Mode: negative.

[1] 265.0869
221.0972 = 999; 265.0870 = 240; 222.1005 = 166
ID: C17H13O3-; most likely C17H14O3 as [M-H]-. No structure assigned. A better scan would help confirm this. Confidence 0.92.
Peak assignments: m/z 221.0972 C16H13O- (CO2 lost); m/z 265.0870 C17H13O3- precursor

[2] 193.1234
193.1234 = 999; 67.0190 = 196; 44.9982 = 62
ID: Tentative composition C12H17O2-. Another ion of the same compound would help confirm this. Confidence 0.86.
Peak assignments: m/z 44.9982 CHO2-; m/z 67.0190 C4H3O-; m/z 193.1234 C12H17O2- precursor

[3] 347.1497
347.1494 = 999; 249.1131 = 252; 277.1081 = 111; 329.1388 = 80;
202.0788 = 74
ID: C19H23O6-; most likely C19H24O6 as [M-H]-. No structure assigned. Confidence 0.84.
Ranked candidates for C19H24O6 [M-H]-: 0.19 Eurycomalactone, CC1=CC(=O)C(O)C2(C)C1CC(=O)C1(C)C3C(=O)OC(C3C)C(O)C12; 0.81 something else
Peak assignments: m/z 249.1131 C14H17O4- (C5H6O2 lost); m/z 277.1081 C15H17O5- (C4H6O lost); m/z 329.1388 C19H21O5- (H2O lost); m/z 347.1494 C19H23O6- precursor
